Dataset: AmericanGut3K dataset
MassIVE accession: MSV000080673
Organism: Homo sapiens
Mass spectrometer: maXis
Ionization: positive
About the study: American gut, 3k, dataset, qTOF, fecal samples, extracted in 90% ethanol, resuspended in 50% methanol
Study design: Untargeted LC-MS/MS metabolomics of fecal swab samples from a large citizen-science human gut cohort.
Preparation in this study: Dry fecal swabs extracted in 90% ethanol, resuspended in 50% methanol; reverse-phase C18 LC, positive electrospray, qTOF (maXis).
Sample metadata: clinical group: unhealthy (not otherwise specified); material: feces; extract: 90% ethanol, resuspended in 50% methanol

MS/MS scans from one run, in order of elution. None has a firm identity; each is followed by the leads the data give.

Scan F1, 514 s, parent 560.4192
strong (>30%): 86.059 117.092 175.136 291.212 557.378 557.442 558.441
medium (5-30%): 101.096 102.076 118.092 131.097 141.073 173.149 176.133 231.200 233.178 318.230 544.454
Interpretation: Small ions: 117.092 C6H13O2+, 101.096 C6H13O+, 86.059 C4H8NO+.

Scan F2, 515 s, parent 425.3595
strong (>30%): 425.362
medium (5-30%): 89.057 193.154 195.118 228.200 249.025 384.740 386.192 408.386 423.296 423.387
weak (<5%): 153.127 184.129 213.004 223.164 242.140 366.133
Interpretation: Tentative composition C26H49O4+. This scan alone may not settle the call.

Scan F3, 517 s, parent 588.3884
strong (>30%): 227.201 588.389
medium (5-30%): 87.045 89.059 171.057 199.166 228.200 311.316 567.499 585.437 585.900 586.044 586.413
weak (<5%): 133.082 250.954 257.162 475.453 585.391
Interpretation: Small ions: 89.059 C4H9O2+, 87.045 C4H7O2+.

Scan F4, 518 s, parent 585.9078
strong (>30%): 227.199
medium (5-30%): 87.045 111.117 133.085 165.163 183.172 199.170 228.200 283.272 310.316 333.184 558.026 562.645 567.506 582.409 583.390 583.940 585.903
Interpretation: Small ions: 165.163 C12H21+, 111.117 C8H15+.

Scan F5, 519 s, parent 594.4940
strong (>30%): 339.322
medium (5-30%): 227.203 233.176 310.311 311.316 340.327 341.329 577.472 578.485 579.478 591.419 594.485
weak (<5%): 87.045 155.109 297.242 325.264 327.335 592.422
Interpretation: Tentative composition C32H68NO8+. This ion alone may not settle the call.

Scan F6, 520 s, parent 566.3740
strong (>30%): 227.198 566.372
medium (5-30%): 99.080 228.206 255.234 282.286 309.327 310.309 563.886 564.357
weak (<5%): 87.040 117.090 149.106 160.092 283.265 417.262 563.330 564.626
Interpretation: Small ions: 149.106 C9H13N2+.

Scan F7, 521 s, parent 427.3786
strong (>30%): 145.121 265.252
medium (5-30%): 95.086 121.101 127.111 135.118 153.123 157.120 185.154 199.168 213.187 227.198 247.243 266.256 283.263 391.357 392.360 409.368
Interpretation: Ion formula C26H51O4+; adduct and structure open. This scan alone may not settle the call. (p = 0.91).
Peaks: m/z 409.368 C26H49O3+ (H2O lost) | m/z 391.357 C26H47O2+ (2 H2O lost) | m/z 283.263 C18H35O2+ (C8H16O2 lost) | m/z 265.252 C18H33O+ (C8H18O3 lost) | m/z 185.154 C11H21O2+ | m/z 127.111 C8H15O+ | m/z 121.101 C9H13+ | m/z 95.086 C7H11+

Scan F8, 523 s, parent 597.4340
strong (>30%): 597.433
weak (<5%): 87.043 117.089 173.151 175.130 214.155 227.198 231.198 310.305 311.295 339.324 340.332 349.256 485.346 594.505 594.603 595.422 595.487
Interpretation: Tentative composition C32H62NaO8+. This ion alone may not settle the call.

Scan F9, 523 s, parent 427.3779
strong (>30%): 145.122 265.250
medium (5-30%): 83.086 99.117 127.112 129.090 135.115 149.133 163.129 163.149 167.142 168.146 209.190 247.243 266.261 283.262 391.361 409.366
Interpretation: Ion formula C26H51O4+; adduct and structure open. This scan alone may not settle the call.

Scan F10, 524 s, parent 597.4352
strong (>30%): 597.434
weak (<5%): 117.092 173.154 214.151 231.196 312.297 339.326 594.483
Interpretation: Tentative composition C32H62NaO8+. This ion alone may not settle the call. (p = 0.83).
Peaks: m/z 597.434 C32H62NaO8+ (precursor) | m/z 339.326 C22H43O2+ | m/z 231.196 C13H27O3+ | m/z 173.154 C10H21O2+ | m/z 117.092 C6H13O2+

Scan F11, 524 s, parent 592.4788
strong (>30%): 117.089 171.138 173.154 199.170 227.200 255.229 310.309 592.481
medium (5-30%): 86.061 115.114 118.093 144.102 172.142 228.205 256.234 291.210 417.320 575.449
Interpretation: Tentative composition C32H66NO8+. This ion alone may not settle the call. (p = 0.87).
Peaks: m/z 592.481 C32H66NO8+ (precursor) | m/z 575.449 C32H63O8+ (NH3 lost) | m/z 417.320 C23H45O6+ (C9H21NO2 lost) | m/z 310.309 C20H40NO+ | m/z 291.210 C22H27+ | m/z 227.200 C14H27O2+ | m/z 173.154 C10H21O2+ | m/z 171.138 C10H19O2+

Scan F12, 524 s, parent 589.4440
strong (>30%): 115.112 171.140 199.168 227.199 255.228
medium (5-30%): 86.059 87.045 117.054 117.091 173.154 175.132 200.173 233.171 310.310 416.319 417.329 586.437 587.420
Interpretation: Tentative composition C36H61O6+. This scan alone may not settle the call.

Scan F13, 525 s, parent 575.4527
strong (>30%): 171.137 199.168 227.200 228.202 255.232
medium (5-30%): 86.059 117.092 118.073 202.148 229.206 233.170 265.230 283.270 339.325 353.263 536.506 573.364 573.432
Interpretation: Ion formula C32H63O8+; adduct and structure open. This scan alone may not settle the call.

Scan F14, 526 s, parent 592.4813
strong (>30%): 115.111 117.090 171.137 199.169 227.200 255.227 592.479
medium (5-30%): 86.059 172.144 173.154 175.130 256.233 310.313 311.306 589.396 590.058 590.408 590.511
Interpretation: Tentative composition C32H66NO8+. This scan alone may not settle the call. (p = 0.76).
Peaks: m/z 592.479 C32H66NO8+ (precursor) | m/z 227.200 C14H27O2+ | m/z 199.169 C12H23O2+ | m/z 173.154 C10H21O2+ | m/z 171.137 C10H19O2+ | m/z 117.090 C6H13O2+ | m/z 115.111 C7H15O+

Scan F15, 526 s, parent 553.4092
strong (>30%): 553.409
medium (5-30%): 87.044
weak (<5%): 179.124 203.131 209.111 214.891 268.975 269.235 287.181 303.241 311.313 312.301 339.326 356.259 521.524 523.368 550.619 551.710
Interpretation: Tentative composition C30H58NaO7+. This ion alone may not settle the call.

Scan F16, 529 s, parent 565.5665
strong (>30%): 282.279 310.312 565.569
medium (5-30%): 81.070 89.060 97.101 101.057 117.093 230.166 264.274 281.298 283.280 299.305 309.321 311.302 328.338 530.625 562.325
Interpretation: Tentative composition C36H73N2O2+. (p = 0.81).
Structure candidates for C36H72N2O2 [M+H]+, most likely first: N-[2-(hexadecanoylamino)ethyl]octadecanamide, CCCCCCCCCCCCCCCCCC(=O)NCCNC(=O)CCCCCCCCCCCCCCC (0.32) | N-[4-(hexadecanoylamino)butyl]hexadecanamide, CCCCCCCCCCCCCCCC(=O)NCCCCNC(=O)CCCCCCCCCCCCCCC (0.07) | 2-[2-(octadecanoylamino)ethyl]hexadecanamide, CCCCCCCCCCCCCCCCCC(=O)NCCC(CCCCCCCCCCCCCC)C(N)=O (0.04) | other (0.57)
Peaks: m/z 565.569 C36H73N2O2+ (precursor) | m/z 310.312 C20H40NO+ | m/z 299.305 C18H39N2O+ | m/z 282.279 C18H36NO+ | m/z 97.101 C7H13+ | m/z 81.070 C6H9+

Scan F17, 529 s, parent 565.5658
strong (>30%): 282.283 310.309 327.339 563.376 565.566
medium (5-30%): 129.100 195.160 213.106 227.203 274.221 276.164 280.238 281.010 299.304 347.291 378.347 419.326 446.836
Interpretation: Tentative composition C36H73N2O2+.

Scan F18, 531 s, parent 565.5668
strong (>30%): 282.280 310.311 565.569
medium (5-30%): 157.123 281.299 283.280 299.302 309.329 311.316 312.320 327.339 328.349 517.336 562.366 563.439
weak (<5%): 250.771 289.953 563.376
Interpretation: [M+H]+ of C36H72N2O2; probably N-[2-(hexadecanoylamino)ethyl]octadecanamide, CCCCCCCCCCCCCCCCCC(=O)NCCNC(=O)CCCCCCCCCCCCCCC or a near isomer. Likely class: Fatty Acyls. This scan alone may not settle the call. (p = 0.74).
Structure candidates for C36H72N2O2 [M+H]+, most likely first: N-[2-(hexadecanoylamino)ethyl]octadecanamide, CCCCCCCCCCCCCCCCCC(=O)NCCNC(=O)CCCCCCCCCCCCCCC (0.74) | other (0.26)
Peaks: m/z 565.569 C36H73N2O2+ (precursor) | m/z 310.311 C20H40NO+ | m/z 282.280 C18H36NO+ | m/z 157.123 C9H17O2+

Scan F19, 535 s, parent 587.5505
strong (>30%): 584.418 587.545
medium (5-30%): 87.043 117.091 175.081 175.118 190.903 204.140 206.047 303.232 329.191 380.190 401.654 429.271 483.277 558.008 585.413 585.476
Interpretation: Tentative composition C36H72N2NaO2+. This ion alone may not settle the call.

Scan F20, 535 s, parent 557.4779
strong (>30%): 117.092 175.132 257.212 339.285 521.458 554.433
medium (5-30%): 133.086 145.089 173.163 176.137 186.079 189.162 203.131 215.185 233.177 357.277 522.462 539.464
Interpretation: Tentative composition C33H65O6+.

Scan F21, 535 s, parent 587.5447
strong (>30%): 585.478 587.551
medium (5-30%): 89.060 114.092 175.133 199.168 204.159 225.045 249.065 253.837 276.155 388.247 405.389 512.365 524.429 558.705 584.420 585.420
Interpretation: Small ions: 114.092 C6H12NO+, 89.060 C4H9O2+. Commonly read as 89.060 (polyethylene glycol unit), though other structures fit.

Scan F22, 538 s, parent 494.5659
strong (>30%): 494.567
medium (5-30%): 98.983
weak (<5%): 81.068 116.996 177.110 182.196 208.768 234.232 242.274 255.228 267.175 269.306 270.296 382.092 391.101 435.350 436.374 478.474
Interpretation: Tentative composition C34H72N+. This scan alone may not settle the call.

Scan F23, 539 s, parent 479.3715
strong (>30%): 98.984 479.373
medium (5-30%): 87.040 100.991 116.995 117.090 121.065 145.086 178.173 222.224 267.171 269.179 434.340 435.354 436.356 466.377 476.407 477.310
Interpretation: Tentative composition C27H52NaO5+.
Peaks: m/z 479.373 C27H52NaO5+ (precursor) | m/z 145.086 C7H13O3+ | m/z 121.065 C8H9O+ | m/z 117.090 C6H13O2+

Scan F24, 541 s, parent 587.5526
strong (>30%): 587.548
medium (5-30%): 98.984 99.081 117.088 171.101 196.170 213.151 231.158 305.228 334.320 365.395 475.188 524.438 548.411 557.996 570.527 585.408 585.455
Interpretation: Tentative composition C36H72N2NaO2+. This ion alone may not settle the call.

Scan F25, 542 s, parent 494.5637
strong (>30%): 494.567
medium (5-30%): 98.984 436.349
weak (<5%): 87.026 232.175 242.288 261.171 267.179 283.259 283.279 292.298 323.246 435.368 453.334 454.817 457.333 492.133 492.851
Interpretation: Tentative composition C34H72N+. This scan alone may not settle the call.
